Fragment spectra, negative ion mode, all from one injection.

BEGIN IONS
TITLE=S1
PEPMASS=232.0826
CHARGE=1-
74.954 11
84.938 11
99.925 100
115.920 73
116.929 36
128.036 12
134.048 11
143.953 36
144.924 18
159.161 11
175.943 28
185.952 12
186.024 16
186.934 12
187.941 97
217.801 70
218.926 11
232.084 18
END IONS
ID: Likely inorganic or metal-containing ion. The spectrum may be mixed. Elutes at 3.8 min. CE 40.

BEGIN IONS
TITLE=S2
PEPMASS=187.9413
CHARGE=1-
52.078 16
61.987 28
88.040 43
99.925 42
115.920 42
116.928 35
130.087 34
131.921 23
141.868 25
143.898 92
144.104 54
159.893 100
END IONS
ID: Likely inorganic or metal-containing ion. The spectrum may be mixed. Elutes at 3.8 min. CE 40.

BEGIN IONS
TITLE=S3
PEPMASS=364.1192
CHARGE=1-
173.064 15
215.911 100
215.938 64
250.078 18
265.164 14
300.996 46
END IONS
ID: Best ion formula, uncertain: C21H18NO5-. Much of the strong signal is not assigned to this ion. Elutes at 3.8 min. CE 40.

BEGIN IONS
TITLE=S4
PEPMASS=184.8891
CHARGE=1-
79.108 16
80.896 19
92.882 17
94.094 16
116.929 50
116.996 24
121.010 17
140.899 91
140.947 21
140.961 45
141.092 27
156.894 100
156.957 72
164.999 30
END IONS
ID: Likely inorganic or metal-containing ion. The spectrum may be mixed. Elutes at 3.8 min. CE 40.

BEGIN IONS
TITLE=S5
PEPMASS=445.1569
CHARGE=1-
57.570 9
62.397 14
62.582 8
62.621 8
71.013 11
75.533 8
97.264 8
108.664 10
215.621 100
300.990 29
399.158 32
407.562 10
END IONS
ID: Best ion formula, uncertain: C16H29O14-. A better scan would help confirm this. Much of the strong signal is not assigned to this ion. Elutes at 3.8 min. CE 40.

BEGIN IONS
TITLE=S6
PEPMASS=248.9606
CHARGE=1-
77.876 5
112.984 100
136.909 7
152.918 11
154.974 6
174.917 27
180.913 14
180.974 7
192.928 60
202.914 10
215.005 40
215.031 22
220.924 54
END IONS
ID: Likely inorganic or metal-containing ion. The spectrum may be mixed. Elutes at 3.8 min. CE 40.

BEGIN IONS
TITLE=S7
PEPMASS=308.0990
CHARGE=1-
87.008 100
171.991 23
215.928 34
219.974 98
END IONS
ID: Best ion formula, uncertain: C11H18NO9-. Much of the strong signal is not assigned to this ion. Elutes at 3.8 min. CE 40.

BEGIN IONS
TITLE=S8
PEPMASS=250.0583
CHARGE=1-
68.946 9
130.878 7
134.046 100 C5H4N5-
193.930 14
194.873 9
218.891 50
221.925 13
241.165 9
250.062 29
END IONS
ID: Best ion formula, uncertain: C9H8N5O4-. A better scan would help confirm this. Elutes at 3.9 min. CE 40.
Possible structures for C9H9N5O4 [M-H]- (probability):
  2-(9H-purin-6-ylamino)butanedioic acid, O=C(O)CC(Nc1ncnc2[nH]cnc12)C(=O)O 0.22
  2-(6-aminopurin-9-yl)butanedioic acid, Nc1ncnc2c1ncn2C(CC(=O)O)C(=O)O 0.07
  something else 0.71

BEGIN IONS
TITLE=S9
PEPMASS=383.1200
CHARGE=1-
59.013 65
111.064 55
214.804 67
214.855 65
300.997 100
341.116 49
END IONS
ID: Best ion formula, uncertain: C14H23O12-. Another ion of the same compound would help confirm this. Much of the strong signal is not assigned to this ion. Elutes at 3.9 min. CE 40.

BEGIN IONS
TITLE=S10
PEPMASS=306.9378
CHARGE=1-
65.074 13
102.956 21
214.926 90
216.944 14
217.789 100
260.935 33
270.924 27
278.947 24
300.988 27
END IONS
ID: Likely inorganic or metal-containing ion. The spectrum may be mixed. Elutes at 3.9 min. CE 40.

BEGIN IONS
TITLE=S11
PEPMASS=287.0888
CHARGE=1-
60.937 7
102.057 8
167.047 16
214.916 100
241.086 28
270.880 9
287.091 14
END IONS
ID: Best ion formula, uncertain: C11H15N2O7-. A better scan would help confirm this. Much of the strong signal is not assigned to this ion. Elutes at 3.9 min. CE 40.

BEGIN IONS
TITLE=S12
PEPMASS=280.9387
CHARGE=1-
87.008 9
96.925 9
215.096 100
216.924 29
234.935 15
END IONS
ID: Likely inorganic or metal-containing ion. A better scan would help confirm this. The spectrum may be mixed. Elutes at 3.9 min. CE 40.

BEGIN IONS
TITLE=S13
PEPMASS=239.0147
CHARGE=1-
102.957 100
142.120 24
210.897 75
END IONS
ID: Likely inorganic or metal-containing ion. A better scan would help confirm this. The spectrum may be mixed. Elutes at 3.9 min. CE 40.

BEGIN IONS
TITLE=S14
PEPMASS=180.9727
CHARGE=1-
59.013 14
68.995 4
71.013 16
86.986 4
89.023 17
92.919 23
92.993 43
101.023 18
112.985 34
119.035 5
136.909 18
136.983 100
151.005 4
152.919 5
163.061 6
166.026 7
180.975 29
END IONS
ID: Likely inorganic or metal-containing ion. Elutes at 3.9 min. CE 40.

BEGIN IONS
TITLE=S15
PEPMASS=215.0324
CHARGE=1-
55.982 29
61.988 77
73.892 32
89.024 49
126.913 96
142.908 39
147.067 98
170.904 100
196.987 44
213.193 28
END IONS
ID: Likely inorganic or metal-containing ion. The spectrum may be mixed. Elutes at 3.9 min. CE 40.

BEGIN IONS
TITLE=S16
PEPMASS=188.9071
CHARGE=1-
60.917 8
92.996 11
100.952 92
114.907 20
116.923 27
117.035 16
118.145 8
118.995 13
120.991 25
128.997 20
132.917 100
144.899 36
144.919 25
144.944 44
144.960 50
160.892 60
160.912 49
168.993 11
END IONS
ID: Likely inorganic or metal-containing ion. The spectrum may be mixed. Elutes at 3.9 min. CE 40.

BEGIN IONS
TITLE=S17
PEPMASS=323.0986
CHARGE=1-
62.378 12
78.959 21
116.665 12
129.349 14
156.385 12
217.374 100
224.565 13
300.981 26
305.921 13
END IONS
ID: The ion is C12H19O10-. A better scan would help confirm this. Much of the strong signal is not assigned to this ion. Elutes at 3.9 min. CE 40.

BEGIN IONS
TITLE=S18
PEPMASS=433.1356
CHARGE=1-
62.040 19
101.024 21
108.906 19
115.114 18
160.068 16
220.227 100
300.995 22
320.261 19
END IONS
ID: Best ion formula, uncertain: C18H25O12-. Much of the strong signal is not assigned to this ion. Elutes at 3.9 min. CE 40.

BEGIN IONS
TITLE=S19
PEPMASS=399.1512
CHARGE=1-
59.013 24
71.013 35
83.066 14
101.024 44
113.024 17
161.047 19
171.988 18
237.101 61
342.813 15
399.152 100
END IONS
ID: Ranked ion formulas (unconfirmed): C16H23N4O8- 0.13. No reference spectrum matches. Elutes at 4.0 min. CE 40.

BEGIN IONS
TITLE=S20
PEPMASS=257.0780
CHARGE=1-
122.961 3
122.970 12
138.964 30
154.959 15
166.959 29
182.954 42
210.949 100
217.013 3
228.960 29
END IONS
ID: Likely inorganic or metal-containing ion. The spectrum may be mixed. Elutes at 4.0 min. CE 40.

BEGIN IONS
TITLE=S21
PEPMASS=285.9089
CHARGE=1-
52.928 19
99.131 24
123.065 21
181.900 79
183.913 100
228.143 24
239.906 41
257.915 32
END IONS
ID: Likely inorganic or metal-containing ion. Elutes at 4.0 min. CE 40.

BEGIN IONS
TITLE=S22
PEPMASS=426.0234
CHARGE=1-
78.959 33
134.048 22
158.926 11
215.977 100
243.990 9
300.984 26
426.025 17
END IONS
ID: Best ion formula, uncertain: C10H14N5O10P2-. Elutes at 4.0 min. CE 40.

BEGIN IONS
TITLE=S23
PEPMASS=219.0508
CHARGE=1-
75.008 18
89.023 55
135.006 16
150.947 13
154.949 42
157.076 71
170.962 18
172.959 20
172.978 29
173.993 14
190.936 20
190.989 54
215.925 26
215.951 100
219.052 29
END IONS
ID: Best ion formula, uncertain: C8H11O7-. Another ion of the same compound would help confirm this. Much of the strong signal is not assigned to this ion. The spectrum may be mixed. Elutes at 4.0 min. CE 40.

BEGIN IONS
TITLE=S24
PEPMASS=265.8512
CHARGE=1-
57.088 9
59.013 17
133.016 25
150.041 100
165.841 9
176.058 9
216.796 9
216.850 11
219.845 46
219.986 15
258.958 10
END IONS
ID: Losses from the precursor: CH2O2 to 219.845. No confident formula. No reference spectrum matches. The spectrum may be mixed. Elutes at 4.0 min. CE 40.

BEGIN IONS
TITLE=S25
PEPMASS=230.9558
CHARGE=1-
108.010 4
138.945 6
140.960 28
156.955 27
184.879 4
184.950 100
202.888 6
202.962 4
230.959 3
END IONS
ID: Likely inorganic or metal-containing ion. Elutes at 4.0 min. CE 40.

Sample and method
Organism or sample type: Triticum aestivum
Acquired on: Thermo Q Exactive HF-X Orbitrap
Material: grain
Method: negative polarity, C18
Extract: 80% methanol
Strain: Zhengmai 7698
This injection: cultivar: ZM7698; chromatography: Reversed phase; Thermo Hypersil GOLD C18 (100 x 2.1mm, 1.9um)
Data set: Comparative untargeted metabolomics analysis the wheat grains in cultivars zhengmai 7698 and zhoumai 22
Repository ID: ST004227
